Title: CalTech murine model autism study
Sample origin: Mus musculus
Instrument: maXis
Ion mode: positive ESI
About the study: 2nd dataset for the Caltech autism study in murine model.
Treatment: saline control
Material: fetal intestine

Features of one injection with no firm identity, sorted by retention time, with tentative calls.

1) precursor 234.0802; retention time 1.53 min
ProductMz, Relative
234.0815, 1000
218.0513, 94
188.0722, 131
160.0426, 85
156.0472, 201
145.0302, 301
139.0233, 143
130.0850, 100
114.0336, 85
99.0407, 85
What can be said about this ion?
Ion formula probably C9H16NO4S+. This spectrum alone may not be enough to confirm it.

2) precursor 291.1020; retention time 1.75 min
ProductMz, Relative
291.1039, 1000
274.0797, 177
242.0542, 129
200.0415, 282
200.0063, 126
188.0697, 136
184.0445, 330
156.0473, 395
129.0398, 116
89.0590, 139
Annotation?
Not annotated.

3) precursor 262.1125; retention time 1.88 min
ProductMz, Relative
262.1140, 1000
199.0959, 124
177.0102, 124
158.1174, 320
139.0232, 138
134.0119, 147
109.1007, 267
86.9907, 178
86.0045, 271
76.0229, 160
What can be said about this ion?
Not annotated.

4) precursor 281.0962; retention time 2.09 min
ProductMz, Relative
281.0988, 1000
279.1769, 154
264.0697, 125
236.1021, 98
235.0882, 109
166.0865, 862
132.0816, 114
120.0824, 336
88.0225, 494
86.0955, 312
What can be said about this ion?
Precursor loses NH3 to 264.0697. Low-mass fragments fit 132.0816 C9H10N+.

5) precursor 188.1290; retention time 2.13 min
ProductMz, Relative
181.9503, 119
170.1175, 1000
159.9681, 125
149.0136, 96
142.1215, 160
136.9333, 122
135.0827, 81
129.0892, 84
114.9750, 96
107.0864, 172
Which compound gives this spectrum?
Likely formula C9H17NO3 ([M+H]+, ion C9H18NO3+). (p = 0.80).
Structure candidates for C9H17NO3 [M+H]+, most likely first: 8-amino-7-oxononanoic acid, CC(N)C(=O)CCCCCC(=O)O, p=0.20; something else, p=0.80
Annotated peaks: 107.0864 = C8H11+ loss of CH7NO3; 170.1175 = C9H16NO2+ loss of H2O

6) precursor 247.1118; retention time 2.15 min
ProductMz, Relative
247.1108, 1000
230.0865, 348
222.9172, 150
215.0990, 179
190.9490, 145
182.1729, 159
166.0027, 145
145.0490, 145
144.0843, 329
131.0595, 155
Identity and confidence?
Precursor loses NH3 to 230.0865.

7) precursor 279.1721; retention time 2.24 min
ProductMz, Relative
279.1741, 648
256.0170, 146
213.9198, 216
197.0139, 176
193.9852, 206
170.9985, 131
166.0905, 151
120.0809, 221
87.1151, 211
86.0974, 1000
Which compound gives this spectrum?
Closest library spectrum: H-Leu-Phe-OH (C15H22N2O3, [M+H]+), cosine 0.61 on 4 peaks; too weak to name it. Formula candidates: C15H23N2O3+, score 0.23. Low-mass fragments fit 120.0809 C8H10N+, 86.0974 C5H12N+. Commonly read as 120.0809 (phenylalanine immonium), 86.0974 (leucine or isoleucine immonium), though other structures fit.

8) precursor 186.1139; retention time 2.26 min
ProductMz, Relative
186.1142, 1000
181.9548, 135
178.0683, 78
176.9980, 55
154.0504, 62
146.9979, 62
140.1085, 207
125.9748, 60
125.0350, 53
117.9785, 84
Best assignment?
Precursor loses CH2O2 to 140.1085.

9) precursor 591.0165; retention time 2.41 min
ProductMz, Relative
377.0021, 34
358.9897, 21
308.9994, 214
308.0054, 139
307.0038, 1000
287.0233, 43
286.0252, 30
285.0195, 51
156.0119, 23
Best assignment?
The ion is C20H18Cl2N8NaO4S2+.

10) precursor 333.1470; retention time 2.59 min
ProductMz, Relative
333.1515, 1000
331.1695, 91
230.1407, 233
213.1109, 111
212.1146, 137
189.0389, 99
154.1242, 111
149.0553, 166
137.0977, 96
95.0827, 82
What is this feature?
No confident match or formula.

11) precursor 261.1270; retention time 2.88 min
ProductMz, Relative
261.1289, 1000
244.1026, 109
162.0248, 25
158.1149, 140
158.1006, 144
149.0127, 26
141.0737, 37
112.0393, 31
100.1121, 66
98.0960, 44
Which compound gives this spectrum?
Likely formula C11H20N2O3S ([M+H]+, ion C11H21N2O3S+).

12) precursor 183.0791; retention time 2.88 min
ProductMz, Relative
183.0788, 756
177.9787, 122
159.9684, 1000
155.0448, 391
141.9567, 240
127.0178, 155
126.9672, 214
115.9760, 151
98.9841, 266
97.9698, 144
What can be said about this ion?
Ion formula probably C6H16O4P+. Some main peaks are unassigned, so the spectrum may be mixed.

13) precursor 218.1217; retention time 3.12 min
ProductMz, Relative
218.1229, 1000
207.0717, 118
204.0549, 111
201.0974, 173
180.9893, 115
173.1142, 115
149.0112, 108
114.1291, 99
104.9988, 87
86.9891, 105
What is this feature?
Ion formula probably C10H20NO2S+. This spectrum alone may not be enough to confirm it.

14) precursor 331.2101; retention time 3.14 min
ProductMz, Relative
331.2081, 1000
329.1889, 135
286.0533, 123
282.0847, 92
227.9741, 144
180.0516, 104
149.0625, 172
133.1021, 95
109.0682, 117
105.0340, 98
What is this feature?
Low-mass fragments fit 133.1021 C10H13+.

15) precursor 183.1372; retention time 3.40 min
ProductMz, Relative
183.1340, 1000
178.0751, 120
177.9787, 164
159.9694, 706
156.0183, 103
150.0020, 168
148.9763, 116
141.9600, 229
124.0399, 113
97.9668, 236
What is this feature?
Not annotated.

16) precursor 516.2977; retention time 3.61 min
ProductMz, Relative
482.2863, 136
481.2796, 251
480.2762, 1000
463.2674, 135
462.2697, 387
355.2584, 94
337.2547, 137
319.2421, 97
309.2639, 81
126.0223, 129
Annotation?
The ion is C26H46NO7S+. A better scan would help confirm this.

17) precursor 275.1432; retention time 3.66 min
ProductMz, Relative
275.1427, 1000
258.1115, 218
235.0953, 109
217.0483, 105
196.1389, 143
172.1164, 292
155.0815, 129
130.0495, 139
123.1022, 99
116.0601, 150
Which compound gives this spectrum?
Low-mass fragments fit 130.0495 C5H8NO3+.

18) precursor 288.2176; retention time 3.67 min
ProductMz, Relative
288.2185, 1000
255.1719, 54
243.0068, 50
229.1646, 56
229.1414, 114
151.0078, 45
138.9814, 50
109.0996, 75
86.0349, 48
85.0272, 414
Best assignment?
The ion is C15H30NO4+.

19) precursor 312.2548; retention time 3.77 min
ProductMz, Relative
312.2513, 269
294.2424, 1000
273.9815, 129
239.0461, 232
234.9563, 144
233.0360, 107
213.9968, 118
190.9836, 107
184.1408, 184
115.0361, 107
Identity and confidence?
Ion formula probably C18H34NO3+.

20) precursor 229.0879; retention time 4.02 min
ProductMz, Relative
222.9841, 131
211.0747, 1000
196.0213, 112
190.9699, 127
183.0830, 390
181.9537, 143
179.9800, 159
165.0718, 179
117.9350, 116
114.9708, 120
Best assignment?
Precursor loses CH2O2 to 183.0830, CH2O2 + H2O to 165.0718.

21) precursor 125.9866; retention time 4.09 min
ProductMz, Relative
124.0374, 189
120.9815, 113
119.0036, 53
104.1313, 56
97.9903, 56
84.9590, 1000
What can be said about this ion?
Likely inorganic or metal-containing ion. (p = 0.80)

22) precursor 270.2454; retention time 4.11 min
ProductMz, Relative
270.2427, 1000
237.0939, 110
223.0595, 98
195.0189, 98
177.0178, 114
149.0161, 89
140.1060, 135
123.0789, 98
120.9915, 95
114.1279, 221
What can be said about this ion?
Not annotated.

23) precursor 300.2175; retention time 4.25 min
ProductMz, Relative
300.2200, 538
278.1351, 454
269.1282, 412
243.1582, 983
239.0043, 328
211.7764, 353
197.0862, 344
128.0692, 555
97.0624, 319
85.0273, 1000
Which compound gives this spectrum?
No confident match or formula.

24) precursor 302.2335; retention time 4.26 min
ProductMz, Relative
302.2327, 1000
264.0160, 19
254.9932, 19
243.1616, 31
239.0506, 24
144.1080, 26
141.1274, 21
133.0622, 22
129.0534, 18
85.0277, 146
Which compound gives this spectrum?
Ion formula probably C16H32NO4+.

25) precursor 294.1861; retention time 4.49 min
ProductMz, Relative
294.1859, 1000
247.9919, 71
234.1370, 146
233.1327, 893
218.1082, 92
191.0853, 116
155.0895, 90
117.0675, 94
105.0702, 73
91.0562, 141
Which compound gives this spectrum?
Ion formula probably C20H24NO+. Likely class: Dibenzocycloheptenes. (p = 0.84).
Annotated peaks: 105.0702 = C8H9+ loss of C12H15NO; 191.0853 = C15H11+ loss of C5H13NO; 233.1327 = C18H17+ loss of C2H7NO; 294.1859 = C20H24NO+ (precursor)

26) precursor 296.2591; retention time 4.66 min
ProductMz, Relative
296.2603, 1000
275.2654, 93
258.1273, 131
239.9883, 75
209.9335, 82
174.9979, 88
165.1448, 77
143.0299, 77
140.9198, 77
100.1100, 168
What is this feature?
Ion formula probably C18H34NO2+.

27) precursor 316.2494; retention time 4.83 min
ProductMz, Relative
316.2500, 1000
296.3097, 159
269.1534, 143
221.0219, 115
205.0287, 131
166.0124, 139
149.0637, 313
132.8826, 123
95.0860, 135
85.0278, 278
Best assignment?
Ion formula probably C17H34NO4+.

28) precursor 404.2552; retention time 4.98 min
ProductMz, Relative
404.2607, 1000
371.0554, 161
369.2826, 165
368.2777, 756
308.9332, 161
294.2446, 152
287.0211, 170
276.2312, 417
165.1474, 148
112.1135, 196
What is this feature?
Precursor loses HCl to 368.2777.

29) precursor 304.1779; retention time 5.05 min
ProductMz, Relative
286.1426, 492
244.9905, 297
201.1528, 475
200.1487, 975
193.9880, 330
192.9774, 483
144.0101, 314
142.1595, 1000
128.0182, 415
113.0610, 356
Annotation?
Low-mass fragments fit 142.1595 C9H20N+.

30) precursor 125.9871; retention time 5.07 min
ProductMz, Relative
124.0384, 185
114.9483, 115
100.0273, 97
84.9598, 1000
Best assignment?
Likely inorganic or metal-containing ion. (p = 0.65)

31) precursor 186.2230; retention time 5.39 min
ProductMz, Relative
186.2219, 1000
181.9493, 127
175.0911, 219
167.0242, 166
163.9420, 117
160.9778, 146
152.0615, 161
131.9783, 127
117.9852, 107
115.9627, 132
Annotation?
Ion formula probably C12H28N+. A better scan would help confirm this.

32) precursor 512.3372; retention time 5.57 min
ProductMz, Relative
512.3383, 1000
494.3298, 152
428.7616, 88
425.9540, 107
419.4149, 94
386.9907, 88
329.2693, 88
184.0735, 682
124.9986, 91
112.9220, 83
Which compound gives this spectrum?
Formula candidates: C31H46NO5+, score 0.70. Under C31H46NO5+: assigned ions: 494.3298 C31H44NO4+, 329.2693 C19H37O4+.

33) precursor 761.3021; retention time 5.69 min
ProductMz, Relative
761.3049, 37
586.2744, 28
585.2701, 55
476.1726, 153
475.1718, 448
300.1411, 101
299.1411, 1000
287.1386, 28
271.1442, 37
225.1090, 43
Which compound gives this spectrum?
Tentatively Bilirubin glucuronide, C=CC1=C(C)C(=Cc2[nH]c(Cc3[nH]c(C=C4NC(=O)C(C)=C4C=C)c(C)c3CCC(=O)O)c(CCC(=O)OC3OC(C(=O)O)C(O)C(O)C3O)c2C)NC1=O or a related isomer (C39H44N4O12, [M+H]+). Likely class: Tetrapyrroles and derivatives. (p = 0.52).
Structure candidates for C39H44N4O12 [M+H]+, most likely first: Bilirubin glucuronide, C=CC1=C(C)C(=Cc2[nH]c(Cc3[nH]c(C=C4NC(=O)C(C)=C4C=C)c(C)c3CCC(=O)O)c(CCC(=O)OC3OC(C(=O)O)C(O)C(O)C3O)c2C)NC1=O, p=0.20; mono(glucosyluronic acid)bilirubin, C=CC1=C(C)C(=Cc2[nH]c(Cc3[nH]c(C=C4NC(=O)C(C)=C4C=C)c(C)c3CCC(=O)OC3OC(C(=O)O)C(O)C(O)C3O)c(CCC(=O)O)c2C)NC1=O, p=0.20; C=CC1=C(C)C(=Cc2[nH]c(Cc3[nH]c(C=C4NC(=O)C(C)=C4C=C)c(C)c3CCC(=O)O)c(CCC(=O)OC3C(O)C(O)OC(C(=O)O)C3O)c2C)NC1=O, p=0.03; C=CC1=C(C)C(=Cc2[nH]c(Cc3[nH]c(C=C4NC(=O)C(C)=C4C=C)c(C)c3CCC(=O)O)c(CCC(=O)OC3C(O)OC(C(=O)O)C(O)C3O)c2C)NC1=O, p=0.03; something else, p=0.54
Annotated peaks: 225.1090 = C7H17N2O6+; 299.1411 = C17H19N2O3+; 300.1411 = C9H22N3O8+; 475.1718 = C23H27N2O9+; 761.3049 = C39H45N4O12+ (precursor)

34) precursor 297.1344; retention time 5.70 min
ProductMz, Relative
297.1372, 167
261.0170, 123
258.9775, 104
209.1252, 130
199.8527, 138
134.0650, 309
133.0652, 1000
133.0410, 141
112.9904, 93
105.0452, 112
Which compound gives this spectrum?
Low-mass fragments fit 105.0452 C6H5N2+.
